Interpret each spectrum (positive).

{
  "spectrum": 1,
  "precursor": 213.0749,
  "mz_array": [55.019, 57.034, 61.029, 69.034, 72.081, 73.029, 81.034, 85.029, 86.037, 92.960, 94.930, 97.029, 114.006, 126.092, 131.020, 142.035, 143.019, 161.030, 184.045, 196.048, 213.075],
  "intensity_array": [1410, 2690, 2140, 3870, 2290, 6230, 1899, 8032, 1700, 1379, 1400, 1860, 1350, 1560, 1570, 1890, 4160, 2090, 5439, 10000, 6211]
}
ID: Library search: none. No confident formula. Precursor loses NH3 to 196.048, C5H8O4 to 81.034. Fragments with one fitting formula: 97.029 C5H5O2+, 85.029 C4H5O2+, 81.034 C5H5O+, 73.029 C3H5O2+, 69.034 C4H5O+, 55.019 C3H3O+. Energy setting: 27.5.

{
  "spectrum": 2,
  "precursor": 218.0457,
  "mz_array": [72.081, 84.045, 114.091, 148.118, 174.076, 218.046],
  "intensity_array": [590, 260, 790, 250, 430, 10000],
  "ann": ["C4H10N+", "C4H6NO+", "C6H12NO+", "", "", "precursor"]
}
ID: [M+Na]+ of C6H13NO4S; a weak lead is MES, O=S(=O)(O)CCN1CCOCC1 or something close to it. Energy setting: 27.5.
Chance of each structure for C6H13NO4S [M+Na]+: 48% MES, O=S(=O)(O)CCN1CCOCC1 | 52% something else

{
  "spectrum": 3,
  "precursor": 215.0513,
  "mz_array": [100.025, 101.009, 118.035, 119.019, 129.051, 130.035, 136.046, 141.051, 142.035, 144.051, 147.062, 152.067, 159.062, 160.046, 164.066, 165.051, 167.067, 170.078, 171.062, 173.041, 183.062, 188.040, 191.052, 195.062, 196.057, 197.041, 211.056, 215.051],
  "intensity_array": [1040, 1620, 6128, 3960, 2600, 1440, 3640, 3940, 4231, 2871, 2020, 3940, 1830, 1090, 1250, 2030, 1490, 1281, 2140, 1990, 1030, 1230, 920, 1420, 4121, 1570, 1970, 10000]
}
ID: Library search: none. No confident formula. Precursor loses C2H2O to 173.041, CO2 to 171.062, C2H2O3 to 141.051, C3H2O3 to 129.051. Energy setting: 27.5.

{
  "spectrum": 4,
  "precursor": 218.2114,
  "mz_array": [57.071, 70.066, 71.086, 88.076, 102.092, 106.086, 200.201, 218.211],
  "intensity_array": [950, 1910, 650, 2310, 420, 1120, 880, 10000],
  "ann": ["C4H9+", "C4H8N+", "C5H11+", "C4H10NO+", "C5H12NO+", "C4H12NO2+", "C12H26NO+ (loss of H2O)", "precursor"]
}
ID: [M+H]+ of C12H27NO2; best candidate, uncertain: 2-[2-hydroxyethyl(octyl)amino]ethanol, CCCCCCCCN(CCO)CCO. Energy setting: 27.5.
Chance of each structure: 60% 2-[2-hydroxyethyl(octyl)amino]ethanol, CCCCCCCCN(CCO)CCO as [M+H]+ | 7% Dodecanoic acid, CCCCCCCCCCCC(=O)O as [M+NH4]+ | 33% something else

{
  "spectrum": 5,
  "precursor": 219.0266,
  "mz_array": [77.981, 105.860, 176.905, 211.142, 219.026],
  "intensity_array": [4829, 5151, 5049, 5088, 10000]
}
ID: Reads as inorganic or metal-containing ion. Energy setting: 27.5.

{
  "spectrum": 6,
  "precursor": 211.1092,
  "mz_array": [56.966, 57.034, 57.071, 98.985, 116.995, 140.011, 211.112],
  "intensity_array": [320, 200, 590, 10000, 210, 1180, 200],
  "ann": ["", "", "C4H9+", "H4O4P+", "", "", "precursor"]
}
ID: Ion formula probably C8H20O4P+. The call may need more than this one scan. Energy setting: 27.5.
Chance of each structure for C8H19O4P [M+H]+: 45% Di-n-butyl phosphate, CCCCOP(=O)(O)OCCCC | 4% bis(2-methylpropyl) hydrogen phosphate, CC(C)COP(=O)(O)OCC(C)C | 51% something else

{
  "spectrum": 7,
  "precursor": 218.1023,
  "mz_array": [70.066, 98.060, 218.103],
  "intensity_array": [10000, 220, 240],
  "ann": ["C4H8N+", "", "precursor"]
}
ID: C9H16NO5+; most likely C9H15NO5 as [M+H]+. No structure assigned. Likely class: Carboxylic acids and derivatives. Energy setting: 27.5.

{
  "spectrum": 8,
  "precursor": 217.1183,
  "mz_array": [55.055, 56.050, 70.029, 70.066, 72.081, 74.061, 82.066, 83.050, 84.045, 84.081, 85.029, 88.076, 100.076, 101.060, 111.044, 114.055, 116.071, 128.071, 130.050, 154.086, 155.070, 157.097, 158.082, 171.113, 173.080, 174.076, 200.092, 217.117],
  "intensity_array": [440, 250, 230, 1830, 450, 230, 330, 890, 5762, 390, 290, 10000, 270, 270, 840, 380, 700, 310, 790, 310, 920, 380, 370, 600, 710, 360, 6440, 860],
  "ann": ["C4H7+", "", "", "C4H8N+", "C4H10N+", "", "", "C5H7O+", "C4H6NO+", "", "", "C4H10NO+", "", "", "C6H7O2+", "", "C5H10NO2+", "", "C5H8NO3+ (loss of C4H9NO)", "", "C8H11O3+ (loss of CH6N2O)", "", "", "C8H15N2O2+ (loss of CH2O2)", "", "", "C9H14NO4+ (loss of NH3)", "precursor"]
}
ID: [M+H]+ of C9H16N2O4; best candidate, uncertain: 2-amino-5-morpholin-4-yl-5-oxopentanoic acid, NC(CCC(=O)N1CCOCC1)C(=O)O. Likely class: Carboxylic acids and derivatives. Energy setting: 27.5.
Chance of each structure for C9H16N2O4 [M+H]+: 62% 2-amino-5-morpholin-4-yl-5-oxopentanoic acid, NC(CCC(=O)N1CCOCC1)C(=O)O | 38% something else

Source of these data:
Species named by the depositors: Marchantia polymorpha
Acquired on: Q Exactive
Dataset: Reference metabolome of Marchantia polymorpha, several tissues, redundant spectra removed
